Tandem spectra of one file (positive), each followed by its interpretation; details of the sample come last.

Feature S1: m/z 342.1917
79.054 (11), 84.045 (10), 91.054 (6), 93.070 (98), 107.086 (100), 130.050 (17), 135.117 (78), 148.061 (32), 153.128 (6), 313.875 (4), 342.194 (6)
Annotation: C17H28NO6+; most likely C17H27NO6 as [M+H]+. No structure assigned. RT 302 s.
Peaks: 79.054 C6H7+ | 84.045 C4H6NO+ | 91.054 C7H7+ | 93.070 C7H9+ | 107.086 C8H11+ | 135.117 C10H15+ | 148.061 C5H10NO4+ | 153.128 C10H17O+ | 342.194 C17H28NO6+ precursor

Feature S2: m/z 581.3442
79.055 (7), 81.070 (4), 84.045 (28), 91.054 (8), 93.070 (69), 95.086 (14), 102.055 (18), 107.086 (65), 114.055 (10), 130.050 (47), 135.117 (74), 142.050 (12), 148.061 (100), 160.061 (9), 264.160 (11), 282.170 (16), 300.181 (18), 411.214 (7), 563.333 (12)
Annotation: C30H49N2O9+; most likely C30H48N2O9 as [M+H]+. No structure assigned. RT 303 s.
Peaks: 79.055 C6H7+ | 81.070 C6H9+ | 84.045 C4H6NO+ | 91.054 C7H7+ | 93.070 C7H9+ | 95.086 C7H11+ | 102.055 C4H8NO2+ | 107.086 C8H11+ | 114.055 C5H8NO2+ | 135.117 C10H15+ | 142.050 C6H8NO3+ | 148.061 C5H10NO4+ | 160.061 C6H10NO4+ | 264.160 C15H22NO3+ | 282.170 C15H24NO4+ | 300.181 C15H26NO5+ | 411.214 C20H31N2O7+ | 563.333 C30H47N2O8+ loss of H2O

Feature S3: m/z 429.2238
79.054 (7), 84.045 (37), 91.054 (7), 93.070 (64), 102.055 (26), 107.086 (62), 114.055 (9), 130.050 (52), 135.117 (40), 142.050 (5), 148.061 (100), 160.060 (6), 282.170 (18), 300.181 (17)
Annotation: Tentative composition C20H33N2O8+. RT 303 s.
Peaks: 79.054 C6H7+ | 84.045 C4H6NO+ | 91.054 C7H7+ | 93.070 C7H9+ | 102.055 C4H8NO2+ | 107.086 C8H11+ | 114.055 C5H8NO2+ | 135.117 C10H15+ | 142.050 C6H8NO3+ | 148.061 C5H10NO4+ | 160.060 C6H10NO4+ | 282.170 C15H24NO4+ | 300.181 C15H26NO5+

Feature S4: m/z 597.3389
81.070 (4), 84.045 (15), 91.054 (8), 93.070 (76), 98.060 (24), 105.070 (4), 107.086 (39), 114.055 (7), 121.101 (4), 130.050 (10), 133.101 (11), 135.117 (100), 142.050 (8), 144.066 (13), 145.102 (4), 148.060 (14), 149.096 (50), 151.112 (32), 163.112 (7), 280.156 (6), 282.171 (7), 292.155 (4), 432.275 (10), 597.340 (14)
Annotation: Tentative formulas, best first: C30H49N2O10+ (score 0.78, explains 97%). Under C30H49N2O10+: fragments: 432.275 C25H38NO5+, 292.155 C16H22NO4+, 282.171 C15H24NO4+, 163.112 C11H15O+, 151.112 C10H15O+, 149.096 C10H13O+, 148.060 C5H10NO4+, 145.102 C11H13+, 144.066 C6H10NO3+, 142.050 C6H8NO3+, 135.117 C10H15+, 133.101 C10H13+, 121.101 C9H13+, 114.055 C5H8NO2+, 107.086 C8H11+, 105.070 C8H9+, 98.060 C5H8NO+, 93.070 C7H9+, 91.054 C7H7+, 84.045 C4H6NO+, 81.070 C6H9+. RT 309 s.

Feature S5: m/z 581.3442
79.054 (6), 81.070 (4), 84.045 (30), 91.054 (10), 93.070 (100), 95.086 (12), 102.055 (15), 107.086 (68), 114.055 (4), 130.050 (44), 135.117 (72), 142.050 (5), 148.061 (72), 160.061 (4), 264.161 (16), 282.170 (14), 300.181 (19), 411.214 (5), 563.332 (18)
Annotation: C30H49N2O9+; most likely C30H48N2O9 as [M+H]+. No structure assigned. RT 314 s.
Peaks: 79.054 C6H7+ | 81.070 C6H9+ | 84.045 C4H6NO+ | 91.054 C7H7+ | 93.070 C7H9+ | 95.086 C7H11+ | 102.055 C4H8NO2+ | 107.086 C8H11+ | 114.055 C5H8NO2+ | 135.117 C10H15+ | 142.050 C6H8NO3+ | 148.061 C5H10NO4+ | 160.061 C6H10NO4+ | 264.161 C15H22NO3+ | 282.170 C15H24NO4+ | 300.181 C15H26NO5+ | 411.214 C20H31N2O7+ | 563.332 C30H47N2O8+ loss of H2O

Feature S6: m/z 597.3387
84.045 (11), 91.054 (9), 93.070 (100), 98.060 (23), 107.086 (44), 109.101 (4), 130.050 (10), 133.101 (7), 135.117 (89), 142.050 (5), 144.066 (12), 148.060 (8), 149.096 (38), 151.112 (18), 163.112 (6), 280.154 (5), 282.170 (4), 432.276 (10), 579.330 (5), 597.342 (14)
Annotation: Tentative formulas, best first: C30H49N2O10+ (score 0.73, explains 100%). Under C30H49N2O10+: assigned ions: 579.330 C30H47N2O9+, 432.276 C25H38NO5+, 282.170 C15H24NO4+, 280.154 C15H22NO4+, 163.112 C11H15O+, 151.112 C10H15O+, 149.096 C10H13O+, 148.060 C5H10NO4+, 144.066 C6H10NO3+, 142.050 C6H8NO3+, 135.117 C10H15+, 133.101 C10H13+, 109.101 C8H13+, 107.086 C8H11+, 98.060 C5H8NO+, 93.070 C7H9+, 91.054 C7H7+, 84.045 C4H6NO+. RT 319 s.

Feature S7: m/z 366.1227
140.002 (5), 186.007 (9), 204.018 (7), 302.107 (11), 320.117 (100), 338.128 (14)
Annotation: Mass differences fit CO to 338.128, CH2O2 to 320.117, CH2O2 + H2O to 302.107. RT 323 s.

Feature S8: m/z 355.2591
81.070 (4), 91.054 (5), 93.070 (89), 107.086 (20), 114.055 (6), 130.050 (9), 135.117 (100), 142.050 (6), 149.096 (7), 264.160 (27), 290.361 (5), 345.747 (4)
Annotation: Tentative composition C19H35N2O4+. RT 335 s.
Peaks: 81.070 C6H9+ | 91.054 C7H7+ | 93.070 C7H9+ | 107.086 C8H11+ | 114.055 C5H8NO2+ | 135.117 C10H15+ | 142.050 C6H8NO3+ | 149.096 C10H13O+

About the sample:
Acquired on: Q Exactive
This injection: material: 7'-OH-L-NGG; method: Q Exactive; run type: standard
Title: 220420 CCEP2107JA EnvMetabOrbi
Tags: Ocean
